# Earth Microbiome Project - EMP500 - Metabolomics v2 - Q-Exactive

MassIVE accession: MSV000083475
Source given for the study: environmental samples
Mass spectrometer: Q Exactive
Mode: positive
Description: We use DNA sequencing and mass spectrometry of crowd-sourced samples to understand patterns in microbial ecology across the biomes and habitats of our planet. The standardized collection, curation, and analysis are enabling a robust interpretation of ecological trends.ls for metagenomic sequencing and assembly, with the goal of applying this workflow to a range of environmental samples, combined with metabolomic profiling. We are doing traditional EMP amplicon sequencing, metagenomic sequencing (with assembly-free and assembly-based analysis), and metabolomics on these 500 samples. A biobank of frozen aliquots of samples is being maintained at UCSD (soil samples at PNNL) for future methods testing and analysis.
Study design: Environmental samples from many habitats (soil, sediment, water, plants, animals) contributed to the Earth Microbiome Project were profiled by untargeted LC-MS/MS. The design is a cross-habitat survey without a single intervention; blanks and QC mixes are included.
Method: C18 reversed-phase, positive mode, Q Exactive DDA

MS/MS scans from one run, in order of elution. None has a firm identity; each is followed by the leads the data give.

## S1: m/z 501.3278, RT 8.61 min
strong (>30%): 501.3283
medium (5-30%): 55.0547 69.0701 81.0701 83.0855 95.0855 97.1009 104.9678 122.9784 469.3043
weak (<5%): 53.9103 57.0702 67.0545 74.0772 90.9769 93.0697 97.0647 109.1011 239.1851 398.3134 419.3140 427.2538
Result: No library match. Formula: undetermined. Fragments with one fitting formula: 109.1011 C8H13+, 97.1009 C7H13+, 97.0647 C6H9O+, 95.0855 C7H11+, 93.0697 C7H9+, 83.0855 C6H11+, 81.0701 C6H9+, 69.0701 C5H9+, 67.0545 C5H7+, 57.0702 C4H9+.

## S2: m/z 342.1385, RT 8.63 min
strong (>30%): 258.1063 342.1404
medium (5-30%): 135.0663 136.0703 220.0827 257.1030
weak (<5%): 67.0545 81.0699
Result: Tentative composition C16H17N6O3+. What was isolated is the M+1 isotope of that ion.

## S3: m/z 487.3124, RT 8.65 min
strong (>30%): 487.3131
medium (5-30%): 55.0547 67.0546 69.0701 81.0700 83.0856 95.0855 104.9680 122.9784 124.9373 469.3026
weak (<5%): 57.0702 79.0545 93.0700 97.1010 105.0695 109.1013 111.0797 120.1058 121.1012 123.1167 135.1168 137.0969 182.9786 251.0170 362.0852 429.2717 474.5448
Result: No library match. Formula: undetermined. Neutral losses: H2O to 469.3026. Fragments with one fitting formula: 135.1168 C10H15+, 123.1167 C9H15+, 109.1013 C8H13+, 105.0695 C8H9+, 97.1010 C7H13+, 95.0855 C7H11+, 93.0700 C7H9+, 83.0856 C6H11+, 81.0700 C6H9+, 79.0545 C6H7+, 69.0701 C5H9+, 57.0702 C4H9+.

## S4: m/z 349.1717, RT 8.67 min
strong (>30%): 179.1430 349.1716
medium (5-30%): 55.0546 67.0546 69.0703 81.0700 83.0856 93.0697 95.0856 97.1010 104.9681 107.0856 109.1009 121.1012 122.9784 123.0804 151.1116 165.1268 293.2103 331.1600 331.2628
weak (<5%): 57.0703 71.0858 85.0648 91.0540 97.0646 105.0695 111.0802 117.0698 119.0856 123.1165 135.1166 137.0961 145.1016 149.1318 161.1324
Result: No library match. Formula candidates: C13H25N4O7+, score 0.88. Top candidate: [M+H]+ of C13H24N4O7. Assuming C13H25N4O7+: peaks explained: 331.1600 C13H23N4O6+, 165.1268 C11H17O+, 151.1116 C10H15O+, 149.1318 C11H17+, 145.1016 C11H13+, 137.0961 C9H13O+, 135.1166 C10H15+, 123.1165 C9H15+, 123.0804 C8H11O+, 119.0856 C9H11+, 117.0698 C9H9+, 111.0802 C7H11O+, 109.1009 C8H13+, 107.0856 C8H11+, 105.0695 C8H9+, 97.1010 C7H13+, 97.0646 C6H9O+, 95.0856 C7H11+, 93.0697 C7H9+, 91.0540 C7H7+, 85.0648 C5H9O+, 83.0856 C6H11+, 81.0700 C6H9+, 71.0858 C5H11+, 69.0703 C5H9+, 67.0546 C5H7+, 57.0703 C4H9+, 55.0546 C4H7+. Neutral losses: H2O to 331.1600.

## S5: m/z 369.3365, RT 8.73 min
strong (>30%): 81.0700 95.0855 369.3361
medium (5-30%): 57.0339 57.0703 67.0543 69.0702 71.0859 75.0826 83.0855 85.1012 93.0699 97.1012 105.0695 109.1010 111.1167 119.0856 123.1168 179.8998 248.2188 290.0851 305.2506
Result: Probably MG 20:0, C23H46O4, as [M+H-H2O]+.
Peak assignments: 369.3361 precursor; 123.1168 C9H15+; 119.0856 C9H11+; 111.1167 C8H15+; 109.1010 C8H13+; 105.0695 C8H9+; 97.1012 C7H13+; 95.0855 C7H11+; 93.0699 C7H9+; 85.1012 C6H13+; 83.0855 C6H11+; 81.0700 C6H9+; 71.0859 C5H11+; 69.0702 C5H9+; 67.0543 C5H7+; 57.0703 C4H9+; 57.0339 C3H5O+

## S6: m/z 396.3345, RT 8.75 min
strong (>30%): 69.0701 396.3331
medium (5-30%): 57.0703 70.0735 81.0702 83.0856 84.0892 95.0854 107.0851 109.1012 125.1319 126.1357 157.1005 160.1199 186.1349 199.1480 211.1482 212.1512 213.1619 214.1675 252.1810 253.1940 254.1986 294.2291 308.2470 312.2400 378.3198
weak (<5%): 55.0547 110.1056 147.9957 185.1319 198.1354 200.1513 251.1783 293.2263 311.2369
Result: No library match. Formula: undetermined. Fragments with one fitting formula: 157.1005 C12H13+, 125.1319 C9H17+, 109.1012 C8H13+, 107.0851 C8H11+, 95.0854 C7H11+, 83.0856 C6H11+, 81.0702 C6H9+, 69.0701 C5H9+.

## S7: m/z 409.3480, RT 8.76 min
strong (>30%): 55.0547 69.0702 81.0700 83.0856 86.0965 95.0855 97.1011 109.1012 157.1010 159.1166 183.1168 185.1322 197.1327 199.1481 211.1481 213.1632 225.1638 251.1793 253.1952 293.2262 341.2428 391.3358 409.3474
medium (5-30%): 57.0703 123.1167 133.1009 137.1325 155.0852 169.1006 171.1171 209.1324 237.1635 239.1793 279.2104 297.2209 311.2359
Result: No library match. Formula: undetermined. Fragments with one fitting formula: 171.1171 C13H15+, 169.1006 C13H13+, 159.1166 C12H15+, 157.1010 C12H13+, 155.0852 C12H11+, 137.1325 C10H17+, 133.1009 C10H13+, 123.1167 C9H15+, 109.1012 C8H13+, 97.1011 C7H13+, 95.0855 C7H11+, 86.0965 C5H12N+, 83.0856 C6H11+, 81.0700 C6H9+, 69.0702 C5H9+.

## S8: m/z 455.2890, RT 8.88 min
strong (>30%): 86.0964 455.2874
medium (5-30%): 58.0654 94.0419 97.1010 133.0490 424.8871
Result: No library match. Formula candidates: C27H39N2O4+, score 0.13. Fragments with one fitting formula: 97.1010 C7H13+, 86.0964 C5H12N+, 58.0654 C3H8N+.

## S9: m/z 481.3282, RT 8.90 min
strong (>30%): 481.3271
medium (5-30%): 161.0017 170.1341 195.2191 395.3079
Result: Tentative composition C29H46NaO4+. A better scan would help confirm this.

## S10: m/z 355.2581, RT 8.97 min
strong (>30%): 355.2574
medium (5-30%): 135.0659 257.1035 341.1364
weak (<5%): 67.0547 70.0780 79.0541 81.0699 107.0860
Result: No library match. Formula: undetermined. Fragments with one fitting formula: 135.0659 C6H7N4+, 81.0699 C6H9+, 79.0541 C6H7+.

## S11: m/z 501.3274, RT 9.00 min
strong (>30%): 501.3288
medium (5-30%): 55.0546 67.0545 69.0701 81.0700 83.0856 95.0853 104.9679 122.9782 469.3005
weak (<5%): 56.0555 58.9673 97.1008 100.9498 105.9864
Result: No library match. Formula: undetermined. Neutral losses: CH4O to 469.3005. Fragments with one fitting formula: 97.1008 C7H13+, 95.0853 C7H11+, 83.0856 C6H11+, 81.0700 C6H9+, 69.0701 C5H9+, 67.0545 C5H7+, 55.0546 C4H7+.

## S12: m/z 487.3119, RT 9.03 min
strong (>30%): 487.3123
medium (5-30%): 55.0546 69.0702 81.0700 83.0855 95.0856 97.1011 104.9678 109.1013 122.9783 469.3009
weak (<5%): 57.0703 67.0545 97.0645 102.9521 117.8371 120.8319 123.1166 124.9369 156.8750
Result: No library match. Formula: undetermined. Neutral losses: H2O to 469.3009. Fragments with one fitting formula: 123.1166 C9H15+, 109.1013 C8H13+, 97.1011 C7H13+, 97.0645 C6H9O+, 95.0856 C7H11+, 83.0855 C6H11+, 81.0700 C6H9+, 69.0702 C5H9+, 67.0545 C5H7+, 55.0546 C4H7+.

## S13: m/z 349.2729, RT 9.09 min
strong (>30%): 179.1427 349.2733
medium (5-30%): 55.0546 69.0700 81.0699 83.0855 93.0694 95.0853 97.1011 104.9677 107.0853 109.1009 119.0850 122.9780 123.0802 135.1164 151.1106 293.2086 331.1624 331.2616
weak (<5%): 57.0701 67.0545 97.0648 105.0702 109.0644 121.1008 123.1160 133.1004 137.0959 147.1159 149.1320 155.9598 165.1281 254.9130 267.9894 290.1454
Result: Tentative composition C22H37O3+.
Peak assignments: 349.2733 precursor; 179.1427 C12H19O+; 165.1281 C11H17O+; 151.1106 C10H15O+; 149.1320 C11H17+; 147.1159 C11H15+; 137.0959 C9H13O+; 135.1164 C10H15+; 133.1004 C10H13+; 123.1160 C9H15+; 123.0802 C8H11O+; 119.0850 C9H11+; 109.1009 C8H13+; 109.0644 C7H9O+; 107.0853 C8H11+; 105.0702 C8H9+; 97.1011 C7H13+; 97.0648 C6H9O+; 95.0853 C7H11+; 93.0694 C7H9+; 83.0855 C6H11+; 81.0699 C6H9+; 69.0700 C5H9+; 67.0545 C5H7+; 57.0701 C4H9+; 55.0546 C4H7+

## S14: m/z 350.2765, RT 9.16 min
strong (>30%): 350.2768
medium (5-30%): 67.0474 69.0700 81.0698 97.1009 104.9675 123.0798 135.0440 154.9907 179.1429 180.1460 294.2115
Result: Tentative composition C22H37O3+. What was isolated is the M+1 isotope of that ion.

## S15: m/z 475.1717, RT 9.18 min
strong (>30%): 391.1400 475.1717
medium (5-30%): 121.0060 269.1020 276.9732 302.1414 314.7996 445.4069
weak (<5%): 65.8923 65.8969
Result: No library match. Formula candidates: C24H31N2O4S2+, score 0.62. Top candidate: [M+H]+ of C24H30N2O4S2. Assuming C24H31N2O4S2+: peaks explained: 391.1400 C21H27O3S2+, 302.1414 C14H24NO4S+, 269.1020 C14H21OS2+, 121.0060 C2H5N2O2S+.

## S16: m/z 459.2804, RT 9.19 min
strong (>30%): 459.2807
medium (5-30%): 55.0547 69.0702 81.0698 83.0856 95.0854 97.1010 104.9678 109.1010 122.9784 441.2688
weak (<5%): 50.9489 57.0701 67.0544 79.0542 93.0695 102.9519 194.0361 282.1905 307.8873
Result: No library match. Formula: undetermined. Neutral losses: H2O to 441.2688. Fragments with one fitting formula: 109.1010 C8H13+, 97.1010 C7H13+, 95.0854 C7H11+, 93.0695 C7H9+, 83.0856 C6H11+, 81.0698 C6H9+, 79.0542 C6H7+, 69.0702 C5H9+, 67.0544 C5H7+, 57.0701 C4H9+.
